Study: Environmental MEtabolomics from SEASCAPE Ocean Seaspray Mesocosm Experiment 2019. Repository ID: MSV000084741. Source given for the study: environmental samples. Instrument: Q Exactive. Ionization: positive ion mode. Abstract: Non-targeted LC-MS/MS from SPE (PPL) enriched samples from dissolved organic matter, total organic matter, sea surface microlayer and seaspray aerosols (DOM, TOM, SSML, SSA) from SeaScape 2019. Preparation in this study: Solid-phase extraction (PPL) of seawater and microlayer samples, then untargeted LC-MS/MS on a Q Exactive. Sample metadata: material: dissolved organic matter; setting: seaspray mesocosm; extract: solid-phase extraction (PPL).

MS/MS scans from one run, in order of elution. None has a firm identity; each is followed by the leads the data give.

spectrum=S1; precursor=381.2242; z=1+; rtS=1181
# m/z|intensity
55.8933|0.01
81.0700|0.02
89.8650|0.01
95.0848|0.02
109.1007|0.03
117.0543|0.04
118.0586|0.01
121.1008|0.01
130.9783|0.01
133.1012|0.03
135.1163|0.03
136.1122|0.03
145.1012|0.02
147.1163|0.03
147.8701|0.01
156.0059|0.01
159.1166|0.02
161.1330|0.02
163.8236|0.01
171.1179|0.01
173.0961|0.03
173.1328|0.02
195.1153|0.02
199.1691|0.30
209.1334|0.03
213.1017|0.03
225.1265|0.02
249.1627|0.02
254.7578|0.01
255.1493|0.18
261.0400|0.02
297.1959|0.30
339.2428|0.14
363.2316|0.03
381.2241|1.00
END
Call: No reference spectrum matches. No confident formula. Low-mass fragments fit 159.1166 C12H15+, 147.1163 C11H15+, 145.1012 C11H13+, 136.1122 C9H14N+, 135.1163 C10H15+, 133.1012 C10H13+, 117.0543 C5H9O3+, 109.1007 C8H13+, 95.0848 C7H11+, 81.0700 C6H9+.

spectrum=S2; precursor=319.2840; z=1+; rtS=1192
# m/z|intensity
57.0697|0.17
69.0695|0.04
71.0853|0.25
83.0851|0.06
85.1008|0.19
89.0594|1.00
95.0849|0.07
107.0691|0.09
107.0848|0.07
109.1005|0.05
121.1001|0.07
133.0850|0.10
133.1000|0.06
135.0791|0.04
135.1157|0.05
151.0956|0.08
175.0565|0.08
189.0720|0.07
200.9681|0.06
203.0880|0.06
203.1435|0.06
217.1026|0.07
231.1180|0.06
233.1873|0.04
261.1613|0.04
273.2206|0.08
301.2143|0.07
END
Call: [M+H]+ of C18H38O4; probably Triethylene Glycol Monododecyl Ether, CCCCCCCCCCCCOCCOCCOCCO or a near isomer. Likely class: Organooxygen compounds.
Fragment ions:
- 57.0697: C4H9+
- 69.0695: C5H9+
- 71.0853: C5H11+
- 83.0851: C6H11+
- 85.1008: C6H13+
- 95.0849: C7H11+
- 107.0691: C4H11O3+
- 107.0848: C8H11+
- 109.1005: C8H13+
- 121.1001: C9H13+
- 133.1000: C10H13+
- 135.1157: C10H15+
- 151.0956: C6H15O4+
Structure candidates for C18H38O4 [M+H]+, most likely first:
- Triethylene Glycol Monododecyl Ether, CCCCCCCCCCCCOCCOCCOCCO: 72%
- something else: 28%

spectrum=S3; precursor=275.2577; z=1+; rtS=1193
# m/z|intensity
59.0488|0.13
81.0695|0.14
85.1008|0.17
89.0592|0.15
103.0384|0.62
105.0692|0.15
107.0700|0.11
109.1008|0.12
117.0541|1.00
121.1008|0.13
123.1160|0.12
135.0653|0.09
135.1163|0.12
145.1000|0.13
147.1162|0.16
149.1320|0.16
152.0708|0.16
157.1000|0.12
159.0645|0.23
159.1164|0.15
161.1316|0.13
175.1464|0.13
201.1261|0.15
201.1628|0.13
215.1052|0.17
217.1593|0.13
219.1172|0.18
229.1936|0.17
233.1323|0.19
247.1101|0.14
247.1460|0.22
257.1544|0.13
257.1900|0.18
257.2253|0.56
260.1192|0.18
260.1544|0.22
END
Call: Composition C16H35O3+; not identified further. A better scan would help confirm this.
